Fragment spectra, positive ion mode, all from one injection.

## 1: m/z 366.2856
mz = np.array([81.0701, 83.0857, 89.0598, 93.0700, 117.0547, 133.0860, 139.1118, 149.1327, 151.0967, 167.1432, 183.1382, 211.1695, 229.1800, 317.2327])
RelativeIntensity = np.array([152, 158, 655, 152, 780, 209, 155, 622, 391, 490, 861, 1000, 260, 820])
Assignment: The ion is C18H40NO6+. Class: Fatty Acyls. Confidence 0.99. tR 9.5 min.
Peaks:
- m/z 317.2327 C17H33O5+ (CH7NO lost)
- m/z 183.1382 C11H19O2+
- m/z 167.1432 C11H19O+
- m/z 151.0967 C6H15O4+
- m/z 149.1327 C11H17+
- m/z 139.1118 C9H15O+
- m/z 133.0860 C6H13O3+
- m/z 117.0547 C5H9O3+
- m/z 93.0700 C7H9+
- m/z 89.0598 C4H9O2+
- m/z 83.0857 C6H11+
- m/z 81.0701 C6H9+

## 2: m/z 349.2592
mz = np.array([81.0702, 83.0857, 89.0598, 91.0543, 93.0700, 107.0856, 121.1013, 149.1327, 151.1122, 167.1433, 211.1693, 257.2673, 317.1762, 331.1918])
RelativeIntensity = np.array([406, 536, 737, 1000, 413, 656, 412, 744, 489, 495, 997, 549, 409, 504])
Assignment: Best ion formula, uncertain: C18H37O6+. This ion alone may not settle the call. Confidence 0.79. tR 9.6 min.
Peaks:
- m/z 167.1433 C11H19O+
- m/z 151.1122 C10H15O+
- m/z 149.1327 C11H17+
- m/z 121.1013 C9H13+
- m/z 107.0856 C8H11+
- m/z 93.0700 C7H9+
- m/z 91.0543 C7H7+
- m/z 89.0598 C4H9O2+
- m/z 83.0857 C6H11+
- m/z 81.0702 C6H9+

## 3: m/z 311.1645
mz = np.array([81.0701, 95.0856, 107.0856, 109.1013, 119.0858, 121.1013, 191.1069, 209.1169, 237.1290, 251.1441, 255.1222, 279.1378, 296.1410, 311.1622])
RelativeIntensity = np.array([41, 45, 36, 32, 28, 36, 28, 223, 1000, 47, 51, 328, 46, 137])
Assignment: The ion is C20H23O3+. tR 9.7 min.

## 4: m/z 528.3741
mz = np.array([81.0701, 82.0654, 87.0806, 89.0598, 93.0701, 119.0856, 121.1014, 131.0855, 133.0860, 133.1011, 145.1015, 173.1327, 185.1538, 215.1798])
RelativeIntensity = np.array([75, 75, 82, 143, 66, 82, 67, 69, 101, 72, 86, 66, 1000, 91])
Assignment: Best ion formula, uncertain: C25H54NO10+. The call may need more than this one scan. Confidence 0.64. tR 9.8 min.
Peaks:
- m/z 215.1798 C16H23+
- m/z 185.1538 C11H21O2+
- m/z 173.1327 C13H17+
- m/z 145.1015 C11H13+
- m/z 133.1011 C10H13+
- m/z 133.0860 C6H13O3+
- m/z 131.0855 C10H11+
- m/z 121.1014 C9H13+
- m/z 119.0856 C9H11+
- m/z 93.0701 C7H9+
- m/z 89.0598 C4H9O2+
- m/z 87.0806 C5H11O+
- m/z 81.0701 C6H9+

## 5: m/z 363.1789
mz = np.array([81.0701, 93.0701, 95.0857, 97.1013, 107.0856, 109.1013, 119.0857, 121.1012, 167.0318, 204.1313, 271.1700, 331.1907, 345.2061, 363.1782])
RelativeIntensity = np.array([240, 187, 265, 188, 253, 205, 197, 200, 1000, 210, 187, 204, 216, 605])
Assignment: Small ions: 121.1012 C9H13+, 119.0857 C9H11+, 109.1013 C8H13+, 107.0856 C8H11+, 97.1013 C7H13+, 95.0857 C7H11+, 93.0701 C7H9+, 81.0701 C6H9+. tR 10.0 min.

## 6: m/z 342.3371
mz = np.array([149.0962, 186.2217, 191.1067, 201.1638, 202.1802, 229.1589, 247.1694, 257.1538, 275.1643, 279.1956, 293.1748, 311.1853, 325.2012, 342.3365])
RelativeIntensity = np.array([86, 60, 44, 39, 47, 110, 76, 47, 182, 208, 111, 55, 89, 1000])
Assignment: The ion is C21H44NO2+. A better scan would help confirm this. tR 10.0 min.

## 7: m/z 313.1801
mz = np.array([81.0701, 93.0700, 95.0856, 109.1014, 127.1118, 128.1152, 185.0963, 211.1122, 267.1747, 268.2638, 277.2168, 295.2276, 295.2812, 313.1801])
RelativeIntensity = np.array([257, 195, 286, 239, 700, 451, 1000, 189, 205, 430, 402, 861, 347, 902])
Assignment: Best ion formula, uncertain: C20H25O3+. Confidence 0.51. tR 10.1 min.
Peaks:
- m/z 313.1801 precursor
- m/z 267.1747 C19H23O+ (CH2O2 lost)
- m/z 211.1122 C15H15O+
- m/z 185.0963 C13H13O+
- m/z 127.1118 C8H15O+
- m/z 109.1014 C8H13+
- m/z 95.0856 C7H11+
- m/z 93.0700 C7H9+
- m/z 81.0701 C6H9+

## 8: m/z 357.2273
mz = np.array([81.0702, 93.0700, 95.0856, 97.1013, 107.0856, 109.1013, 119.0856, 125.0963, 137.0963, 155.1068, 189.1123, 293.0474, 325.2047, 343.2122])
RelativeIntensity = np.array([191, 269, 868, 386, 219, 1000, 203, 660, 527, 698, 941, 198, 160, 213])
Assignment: C19H33O6+; most likely C19H32O6 as [M+H]+. No structure assigned. Confidence 0.84. tR 10.4 min.
Peaks:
- m/z 343.2122 C18H31O6+ (CH2 lost)
- m/z 189.1123 C9H17O4+
- m/z 155.1068 C9H15O2+
- m/z 137.0963 C9H13O+
- m/z 125.0963 C8H13O+
- m/z 119.0856 C9H11+
- m/z 109.1013 C8H13+
- m/z 107.0856 C8H11+
- m/z 97.1013 C7H13+
- m/z 95.0856 C7H11+
- m/z 93.0700 C7H9+
- m/z 81.0702 C6H9+

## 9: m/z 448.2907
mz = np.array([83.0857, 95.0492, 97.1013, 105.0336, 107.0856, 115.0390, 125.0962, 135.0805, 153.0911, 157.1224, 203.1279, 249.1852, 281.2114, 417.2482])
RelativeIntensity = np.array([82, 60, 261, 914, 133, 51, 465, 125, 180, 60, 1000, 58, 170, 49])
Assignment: Best ion formula, uncertain: C22H42NO8+. Confidence 0.58. tR 10.6 min.
Peaks:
- m/z 417.2482 C21H37O8+ (CH5N lost)
- m/z 281.2114 C17H29O3+
- m/z 203.1279 C10H19O4+
- m/z 157.1224 C9H17O2+
- m/z 153.0911 C9H13O2+
- m/z 135.0805 C9H11O+
- m/z 125.0962 C8H13O+
- m/z 115.0390 C5H7O3+
- m/z 107.0856 C8H11+
- m/z 105.0336 C7H5O+
- m/z 97.1013 C7H13+
- m/z 95.0492 C6H7O+
- m/z 83.0857 C6H11+

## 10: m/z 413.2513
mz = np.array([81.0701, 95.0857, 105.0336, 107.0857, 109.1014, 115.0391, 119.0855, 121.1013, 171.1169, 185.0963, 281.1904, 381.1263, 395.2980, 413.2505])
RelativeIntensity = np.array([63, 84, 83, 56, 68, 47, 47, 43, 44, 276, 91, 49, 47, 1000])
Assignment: Best ion formula, uncertain: C20H38NaO7+. This ion alone may not settle the call. Confidence 0.52. tR 10.6 min.
Peaks:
- m/z 413.2505 precursor
- m/z 185.0963 C13H13O+
- m/z 171.1169 C13H15+
- m/z 121.1013 C9H13+
- m/z 119.0855 C9H11+
- m/z 115.0391 C5H7O3+
- m/z 109.1014 C8H13+
- m/z 107.0857 C8H11+
- m/z 105.0336 C7H5O+
- m/z 95.0857 C7H11+
- m/z 81.0701 C6H9+

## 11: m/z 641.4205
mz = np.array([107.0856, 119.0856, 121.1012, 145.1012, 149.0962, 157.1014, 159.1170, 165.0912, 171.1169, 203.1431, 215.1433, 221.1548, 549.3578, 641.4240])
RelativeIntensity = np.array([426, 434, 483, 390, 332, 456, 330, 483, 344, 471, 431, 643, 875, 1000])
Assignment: The ion is C42H57O5+. Class: Prenol lipids. Confidence 0.95. tR 10.6 min.
Possible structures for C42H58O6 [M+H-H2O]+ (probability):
- Fucoxanthin, CC(=O)OC1CC(C)(C)C(=C=CC(C)=CC=CC(C)=CC=CC=C(C)C=CC=C(C)C(=O)CC23OC2(C)CC(O)CC3(C)C)C(C)(O)C1, p=23%
- something else, p=77%
Peaks:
- m/z 641.4240 precursor
- m/z 549.3578 C35H49O5+ (C7H8 lost)
- m/z 215.1433 C15H19O+
- m/z 203.1431 C14H19O+
- m/z 171.1169 C13H15+
- m/z 165.0912 C10H13O2+
- m/z 159.1170 C12H15+
- m/z 157.1014 C12H13+
- m/z 149.0962 C10H13O+
- m/z 145.1012 C11H13+
- m/z 121.1012 C9H13+
- m/z 119.0856 C9H11+
- m/z 107.0856 C8H11+

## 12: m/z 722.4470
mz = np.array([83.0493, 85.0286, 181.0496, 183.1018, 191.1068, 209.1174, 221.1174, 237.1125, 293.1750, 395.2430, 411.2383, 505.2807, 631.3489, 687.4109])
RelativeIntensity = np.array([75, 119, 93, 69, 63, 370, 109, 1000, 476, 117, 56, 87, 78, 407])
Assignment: Best ion formula, uncertain: C39H64NO11+. Confidence 0.55. tR 10.8 min.
Peaks:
- m/z 687.4109 C39H59O10+ (H2O + NH3 lost)
- m/z 505.2807 C28H41O8+
- m/z 411.2383 C22H35O7+
- m/z 395.2430 C22H35O6+
- m/z 293.1750 C17H25O4+
- m/z 237.1125 C13H17O4+
- m/z 221.1174 C13H17O3+
- m/z 209.1174 C12H17O3+
- m/z 191.1068 C12H15O2+
- m/z 183.1018 C10H15O3+
- m/z 181.0496 C9H9O4+
- m/z 85.0286 C4H5O2+
- m/z 83.0493 C5H7O+

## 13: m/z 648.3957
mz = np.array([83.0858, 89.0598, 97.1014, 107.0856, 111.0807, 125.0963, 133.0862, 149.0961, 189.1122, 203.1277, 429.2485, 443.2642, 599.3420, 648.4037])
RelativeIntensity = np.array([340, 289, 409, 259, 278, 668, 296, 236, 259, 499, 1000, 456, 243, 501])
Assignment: Formula candidates: C32H58NO12+ 0.76. Under C32H58NO12+: assigned ions: 599.3420 C31H51O11+, 443.2642 C23H39O8+, 429.2485 C22H37O8+, 203.1277 C10H19O4+, 189.1122 C9H17O4+, 149.0961 C10H13O+, 133.0862 C6H13O3+, 125.0963 C8H13O+, 111.0807 C7H11O+, 107.0856 C8H11+, 97.1014 C7H13+, 89.0598 C4H9O2+, 83.0858 C6H11+. tR 10.8 min.

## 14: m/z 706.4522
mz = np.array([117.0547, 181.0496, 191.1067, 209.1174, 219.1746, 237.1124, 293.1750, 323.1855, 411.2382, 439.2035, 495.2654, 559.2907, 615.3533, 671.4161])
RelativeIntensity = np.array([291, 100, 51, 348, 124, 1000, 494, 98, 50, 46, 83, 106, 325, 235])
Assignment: Best ion formula, uncertain: C39H64NO10+. Confidence 0.61. tR 10.9 min.
Peaks:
- m/z 671.4161 C39H59O9+ (H2O + NH3 lost)
- m/z 411.2382 C22H35O7+
- m/z 323.1855 C18H27O5+
- m/z 293.1750 C17H25O4+
- m/z 237.1124 C13H17O4+
- m/z 219.1746 C15H23O+
- m/z 209.1174 C12H17O3+
- m/z 191.1067 C12H15O2+
- m/z 181.0496 C9H9O4+
- m/z 117.0547 C5H9O3+

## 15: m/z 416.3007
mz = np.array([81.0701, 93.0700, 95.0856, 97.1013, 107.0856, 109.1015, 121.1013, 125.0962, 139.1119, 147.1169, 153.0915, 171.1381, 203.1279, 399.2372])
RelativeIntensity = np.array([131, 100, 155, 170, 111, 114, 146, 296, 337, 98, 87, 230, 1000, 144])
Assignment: Best ion formula, uncertain: C22H42NO6+. Confidence 0.84. tR 10.9 min.
Peaks:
- m/z 203.1279 C10H19O4+
- m/z 171.1381 C10H19O2+
- m/z 153.0915 C9H13O2+
- m/z 147.1169 C11H15+
- m/z 139.1119 C9H15O+
- m/z 125.0962 C8H13O+
- m/z 121.1013 C9H13+
- m/z 109.1015 C8H13+
- m/z 107.0856 C8H11+
- m/z 97.1013 C7H13+
- m/z 95.0856 C7H11+
- m/z 93.0700 C7H9+
- m/z 81.0701 C6H9+

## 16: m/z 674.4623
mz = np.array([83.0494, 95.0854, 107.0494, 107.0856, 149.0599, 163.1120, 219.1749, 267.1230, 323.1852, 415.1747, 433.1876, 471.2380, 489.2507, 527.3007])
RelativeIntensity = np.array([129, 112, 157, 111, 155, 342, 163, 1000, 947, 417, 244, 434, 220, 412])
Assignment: [M+NH4]+ of C39H60O8, probably CC(C)(C)c1cc(CCC(=O)OCC(CO)(CO)COC(=O)CCc2cc(C(C)(C)C)c(O)c(C(C)(C)C)c2)cc(C(C)(C)C)c1O. Class: Benzene and substituted derivatives. Confidence 0.74. tR 11.0 min.
Possible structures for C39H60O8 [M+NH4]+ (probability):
- CC(C)(C)c1cc(CCC(=O)OCC(CO)(CO)COC(=O)CCc2cc(C(C)(C)C)c(O)c(C(C)(C)C)c2)cc(C(C)(C)C)c1O, p=74%
- something else, p=26%
Peaks:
- m/z 323.1852 C18H27O5+
- m/z 267.1230 C14H19O5+
- m/z 219.1749 C15H23O+ (piece *Cc1cc(C(C)(C)C)c(O)c(C(C)(C)C)c1)
- m/z 163.1120 C11H15O+
- m/z 149.0599 C9H9O2+
- m/z 107.0856 C8H11+
- m/z 107.0494 C7H7O+ hydroxybenzyl
- m/z 95.0854 C7H11+
- m/z 83.0494 C5H7O+

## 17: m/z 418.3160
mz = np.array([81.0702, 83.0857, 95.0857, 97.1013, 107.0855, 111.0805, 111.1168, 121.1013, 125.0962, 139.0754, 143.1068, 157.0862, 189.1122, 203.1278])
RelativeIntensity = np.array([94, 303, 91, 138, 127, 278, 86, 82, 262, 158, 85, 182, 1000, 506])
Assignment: C22H44NO6+; most likely C22H40O6 as [M+NH4]+. No structure assigned. Confidence 0.86. tR 11.0 min.
Peaks:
- m/z 203.1278 C10H19O4+
- m/z 189.1122 C9H17O4+
- m/z 157.0862 C8H13O3+
- m/z 143.1068 C8H15O2+
- m/z 139.0754 C8H11O2+
- m/z 125.0962 C8H13O+
- m/z 121.1013 C9H13+
- m/z 111.1168 C8H15+
- m/z 111.0805 C7H11O+
- m/z 107.0855 C8H11+
- m/z 97.1013 C7H13+
- m/z 95.0857 C7H11+
- m/z 83.0857 C6H11+
- m/z 81.0702 C6H9+

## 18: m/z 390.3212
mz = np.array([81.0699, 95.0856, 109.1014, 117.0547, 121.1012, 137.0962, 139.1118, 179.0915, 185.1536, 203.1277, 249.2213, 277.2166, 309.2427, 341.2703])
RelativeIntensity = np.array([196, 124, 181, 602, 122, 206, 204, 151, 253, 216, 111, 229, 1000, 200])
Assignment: Best ion formula, uncertain: C21H44NO5+. tR 11.2 min.
Peaks:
- m/z 309.2427 C19H33O3+ (C2H11NO2 lost)
- m/z 277.2166 C18H29O2+
- m/z 203.1277 C10H19O4+
- m/z 185.1536 C11H21O2+
- m/z 179.0915 C7H15O5+
- m/z 139.1118 C9H15O+
- m/z 137.0962 C9H13O+
- m/z 121.1012 C9H13+
- m/z 117.0547 C5H9O3+
- m/z 109.1014 C8H13+
- m/z 95.0856 C7H11+
- m/z 81.0699 C6H9+

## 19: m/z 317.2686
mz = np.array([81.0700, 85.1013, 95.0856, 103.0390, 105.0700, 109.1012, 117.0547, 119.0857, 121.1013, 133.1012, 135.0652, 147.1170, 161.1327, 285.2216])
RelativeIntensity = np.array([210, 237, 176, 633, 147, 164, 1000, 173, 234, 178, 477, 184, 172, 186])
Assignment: Best ion formula, uncertain: C18H37O4+. Confidence 0.85. tR 11.3 min.
Peaks:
- m/z 161.1327 C12H17+
- m/z 147.1170 C11H15+
- m/z 135.0652 C5H11O4+
- m/z 133.1012 C10H13+
- m/z 121.1013 C9H13+
- m/z 119.0857 C9H11+
- m/z 117.0547 C5H9O3+
- m/z 109.1012 C8H13+
- m/z 105.0700 C8H9+
- m/z 103.0390 C4H7O3+
- m/z 95.0856 C7H11+
- m/z 85.1013 C6H13+
- m/z 81.0700 C6H9+

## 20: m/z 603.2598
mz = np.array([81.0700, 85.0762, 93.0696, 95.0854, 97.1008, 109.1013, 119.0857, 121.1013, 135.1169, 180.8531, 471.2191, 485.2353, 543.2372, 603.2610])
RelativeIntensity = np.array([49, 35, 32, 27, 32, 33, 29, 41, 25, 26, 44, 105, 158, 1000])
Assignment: Best ion formula, uncertain: C34H36N4NaO5+. This ion alone may not settle the call. Confidence 0.66. tR 11.7 min.
Peaks:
- m/z 603.2610 precursor
- m/z 543.2372 C32H32N4NaO3+ (C2H4O2 lost)
- m/z 485.2353 C32H29N4O+
- m/z 471.2191 C31H27N4O+
- m/z 135.1169 C10H15+
- m/z 121.1013 C9H13+
- m/z 119.0857 C9H11+
- m/z 109.1013 C8H13+
- m/z 97.1008 C7H13+
- m/z 95.0854 C7H11+
- m/z 93.0696 C7H9+
- m/z 85.0762 C4H9N2+
- m/z 81.0700 C6H9+

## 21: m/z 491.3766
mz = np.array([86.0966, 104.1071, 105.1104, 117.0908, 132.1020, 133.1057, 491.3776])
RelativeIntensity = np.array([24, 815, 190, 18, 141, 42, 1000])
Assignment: Likely LDGCC 16:0, CCCCCCCCCCCCCCCC(=O)OCC(O)COC(OCC[N+](C)(C)C)C(=O)[O-] or a close isomer (C26H51NO7, [M+H]+). The selected precursor is its M+1 isotope peak. Confidence 0.71. tR 11.9 min.

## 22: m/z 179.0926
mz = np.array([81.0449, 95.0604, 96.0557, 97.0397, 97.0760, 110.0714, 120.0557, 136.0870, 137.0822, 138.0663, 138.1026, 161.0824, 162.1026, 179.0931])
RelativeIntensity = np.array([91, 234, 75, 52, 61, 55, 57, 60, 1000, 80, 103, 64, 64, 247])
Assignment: C8H11N4O+; most likely C8H10N4O as [M+H]+. No structure assigned. Confidence 0.82. tR 12.3 min.
Peaks:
- m/z 179.0931 precursor
- m/z 161.0824 C8H9N4+ (H2O lost)
- m/z 138.0663 C6H8N3O+ (C2H3N lost)
- m/z 137.0822 C6H9N4+ (C2H2O lost)
- m/z 136.0870 C7H10N3+ (HNCO lost)
- m/z 120.0557 C6H6N3+ (C2H5NO lost)
- m/z 110.0714 C5H8N3+ (C3H3NO lost)
- m/z 97.0760 C5H9N2+ (C3H2N2O lost)
- m/z 97.0397 C4H5N2O+ (C4H6N2 lost)
- m/z 96.0557 C4H6N3+ (C4H5NO lost)
- m/z 95.0604 C5H7N2+ (C3H4N2O lost)
- m/z 81.0449 C4H5N2+ (C4H6N2O lost)

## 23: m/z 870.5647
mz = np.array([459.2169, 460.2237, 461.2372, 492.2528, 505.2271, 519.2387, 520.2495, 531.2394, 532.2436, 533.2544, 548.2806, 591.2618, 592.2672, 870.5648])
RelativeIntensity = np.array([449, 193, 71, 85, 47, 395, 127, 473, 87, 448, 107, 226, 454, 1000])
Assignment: Best ion formula, uncertain: C40H88NO14S2+. This ion alone may not settle the call. tR 12.6 min.

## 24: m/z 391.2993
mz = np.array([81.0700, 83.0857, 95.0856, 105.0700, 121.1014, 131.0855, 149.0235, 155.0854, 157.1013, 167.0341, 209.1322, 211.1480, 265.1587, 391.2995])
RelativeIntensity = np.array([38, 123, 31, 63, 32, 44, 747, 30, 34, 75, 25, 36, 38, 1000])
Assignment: Small ions: 131.0855 C10H11+, 105.0700 C8H9+, 83.0857 C6H11+, 81.0700 C6H9+. tR 12.8 min.

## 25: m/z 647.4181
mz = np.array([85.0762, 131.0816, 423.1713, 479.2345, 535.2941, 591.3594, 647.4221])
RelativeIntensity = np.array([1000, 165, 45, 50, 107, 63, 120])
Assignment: Small ions: 131.0816 C5H11N2O2+, 85.0762 C4H9N2+. tR 12.9 min.

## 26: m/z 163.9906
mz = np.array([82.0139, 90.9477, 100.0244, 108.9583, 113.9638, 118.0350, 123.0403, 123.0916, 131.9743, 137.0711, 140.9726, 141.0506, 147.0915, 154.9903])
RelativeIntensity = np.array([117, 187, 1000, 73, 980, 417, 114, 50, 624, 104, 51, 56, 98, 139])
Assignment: Reads as iron adduct ion (FeC5H6N3+). Confidence 0.90. tR 13.2 min.

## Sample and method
Source given for the study: environmental samples
Acquired on: Q Exactive
Material: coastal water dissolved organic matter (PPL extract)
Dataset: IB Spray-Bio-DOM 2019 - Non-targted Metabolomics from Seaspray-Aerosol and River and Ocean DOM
